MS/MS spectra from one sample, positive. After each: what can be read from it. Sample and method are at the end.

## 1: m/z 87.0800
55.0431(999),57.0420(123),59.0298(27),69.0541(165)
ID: Best ion formula, uncertain: C5H11O+. This scan alone may not settle the call. Some main peaks are unassigned, so the spectrum may be mixed. Elutes at 11.9 min.

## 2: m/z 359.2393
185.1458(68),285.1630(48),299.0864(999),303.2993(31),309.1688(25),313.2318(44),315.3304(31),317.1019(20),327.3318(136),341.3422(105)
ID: Likely siloxane background ion. This scan alone may not settle the call. Elutes at 11.9 min.

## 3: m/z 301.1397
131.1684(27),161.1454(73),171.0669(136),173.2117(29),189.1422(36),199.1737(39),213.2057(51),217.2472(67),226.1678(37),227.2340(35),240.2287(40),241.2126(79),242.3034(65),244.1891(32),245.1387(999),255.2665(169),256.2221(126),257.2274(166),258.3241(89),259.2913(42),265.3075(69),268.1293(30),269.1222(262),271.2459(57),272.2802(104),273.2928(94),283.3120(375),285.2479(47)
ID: Best ion formula, uncertain: C16H22NaO4+. This ion alone may not settle the call. Some main peaks are unassigned, so the spectrum may be mixed. Elutes at 11.9 min.

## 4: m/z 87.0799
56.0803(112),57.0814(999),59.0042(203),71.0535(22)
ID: Best ion formula, uncertain: C5H11O+. This scan alone may not settle the call. Some main peaks are unassigned, so the spectrum may be mixed. Elutes at 11.9 min.

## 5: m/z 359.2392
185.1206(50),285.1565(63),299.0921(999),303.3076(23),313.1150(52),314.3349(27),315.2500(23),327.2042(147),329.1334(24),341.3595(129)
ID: Likely siloxane background ion. This scan alone may not settle the call. Elutes at 11.9 min.

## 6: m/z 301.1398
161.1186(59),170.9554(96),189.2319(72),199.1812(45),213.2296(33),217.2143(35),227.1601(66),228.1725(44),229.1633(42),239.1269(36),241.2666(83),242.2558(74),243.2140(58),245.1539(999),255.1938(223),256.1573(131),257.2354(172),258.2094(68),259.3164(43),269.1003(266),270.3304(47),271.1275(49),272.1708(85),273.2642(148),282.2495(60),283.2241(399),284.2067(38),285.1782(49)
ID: Best ion formula, uncertain: C16H22NaO4+. This ion alone may not settle the call. Some main peaks are unassigned, so the spectrum may be mixed. Elutes at 11.9 min.

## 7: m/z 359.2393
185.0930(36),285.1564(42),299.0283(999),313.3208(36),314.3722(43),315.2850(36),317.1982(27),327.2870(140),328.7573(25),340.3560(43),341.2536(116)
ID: Likely siloxane background ion. This scan alone may not settle the call. Elutes at 11.9 min.

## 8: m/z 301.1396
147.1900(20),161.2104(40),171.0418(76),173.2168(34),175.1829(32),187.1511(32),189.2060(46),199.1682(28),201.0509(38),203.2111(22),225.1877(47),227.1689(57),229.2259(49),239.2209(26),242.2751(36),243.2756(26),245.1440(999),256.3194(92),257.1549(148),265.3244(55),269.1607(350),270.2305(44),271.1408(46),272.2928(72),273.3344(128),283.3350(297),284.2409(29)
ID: Best ion formula, uncertain: C16H22NaO4+. This ion alone may not settle the call. Some main peaks are unassigned, so the spectrum may be mixed. Elutes at 11.9 min.

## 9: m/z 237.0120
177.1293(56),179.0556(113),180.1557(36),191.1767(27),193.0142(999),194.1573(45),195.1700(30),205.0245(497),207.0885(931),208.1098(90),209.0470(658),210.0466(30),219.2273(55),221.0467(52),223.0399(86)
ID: Likely inorganic or metal-containing ion. This scan alone may not settle the call. Elutes at 11.9 min.

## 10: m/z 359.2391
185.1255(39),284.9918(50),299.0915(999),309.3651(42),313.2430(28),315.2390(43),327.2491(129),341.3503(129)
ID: Likely siloxane background ion. This scan alone may not settle the call. Elutes at 11.9 min.

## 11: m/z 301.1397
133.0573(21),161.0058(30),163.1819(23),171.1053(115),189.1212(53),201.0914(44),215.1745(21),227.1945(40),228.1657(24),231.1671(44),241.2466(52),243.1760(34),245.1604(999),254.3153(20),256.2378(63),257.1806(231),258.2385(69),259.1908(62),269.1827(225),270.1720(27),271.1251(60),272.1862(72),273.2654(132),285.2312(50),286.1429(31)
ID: Best ion formula, uncertain: C16H22NaO4+. This ion alone may not settle the call. Some main peaks are unassigned, so the spectrum may be mixed. Elutes at 11.9 min.

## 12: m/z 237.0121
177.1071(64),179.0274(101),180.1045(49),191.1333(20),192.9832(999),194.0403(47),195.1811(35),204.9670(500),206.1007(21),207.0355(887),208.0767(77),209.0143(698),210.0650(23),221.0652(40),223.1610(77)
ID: Likely inorganic or metal-containing ion. This scan alone may not settle the call. Elutes at 11.9 min.

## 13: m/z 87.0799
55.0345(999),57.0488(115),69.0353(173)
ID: Best ion formula, uncertain: C5H11O+. This scan alone may not settle the call. Some main peaks are unassigned, so the spectrum may be mixed. Elutes at 11.9 min.

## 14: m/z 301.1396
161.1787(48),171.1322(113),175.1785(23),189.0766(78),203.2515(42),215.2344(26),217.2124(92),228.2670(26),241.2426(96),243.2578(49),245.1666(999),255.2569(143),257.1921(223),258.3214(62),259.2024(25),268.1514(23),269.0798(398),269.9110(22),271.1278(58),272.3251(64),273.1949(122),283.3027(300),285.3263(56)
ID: Ion formula C16H22NaO4+; adduct and structure open. This ion alone may not settle the call. Some main peaks are unassigned, so the spectrum may be mixed. Elutes at 11.9 min.

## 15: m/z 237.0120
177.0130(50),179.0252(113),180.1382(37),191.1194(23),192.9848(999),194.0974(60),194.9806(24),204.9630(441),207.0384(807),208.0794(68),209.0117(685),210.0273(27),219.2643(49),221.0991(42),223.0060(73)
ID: Likely inorganic or metal-containing ion. This scan alone may not settle the call. Elutes at 11.9 min.

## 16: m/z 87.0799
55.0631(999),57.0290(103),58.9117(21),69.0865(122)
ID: Ion formula C5H11O+; adduct and structure open. This scan alone may not settle the call. Some main peaks are unassigned, so the spectrum may be mixed. Elutes at 12.0 min.

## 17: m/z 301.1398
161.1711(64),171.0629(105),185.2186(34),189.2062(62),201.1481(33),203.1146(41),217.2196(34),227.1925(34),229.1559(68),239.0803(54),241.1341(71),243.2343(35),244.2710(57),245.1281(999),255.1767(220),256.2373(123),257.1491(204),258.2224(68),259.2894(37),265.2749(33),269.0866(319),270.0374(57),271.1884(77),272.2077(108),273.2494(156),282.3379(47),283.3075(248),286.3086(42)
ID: Ion formula C16H22NaO4+; adduct and structure open. This ion alone may not settle the call. Some main peaks are unassigned, so the spectrum may be mixed. Elutes at 12.0 min.

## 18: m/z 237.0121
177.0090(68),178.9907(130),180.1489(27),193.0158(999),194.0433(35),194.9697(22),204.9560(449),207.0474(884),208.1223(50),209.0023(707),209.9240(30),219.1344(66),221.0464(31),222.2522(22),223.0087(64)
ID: Likely inorganic or metal-containing ion. This scan alone may not settle the call. Elutes at 12.0 min.

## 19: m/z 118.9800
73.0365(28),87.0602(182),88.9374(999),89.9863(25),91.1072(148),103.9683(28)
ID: Likely inorganic or metal-containing ion. This scan alone may not settle the call. Elutes at 12.0 min.

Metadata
Source: Homo sapiens
Instrument: LTQ Orbitrap Velos (Thermo Scientific)
Material: maternal plasma
Study: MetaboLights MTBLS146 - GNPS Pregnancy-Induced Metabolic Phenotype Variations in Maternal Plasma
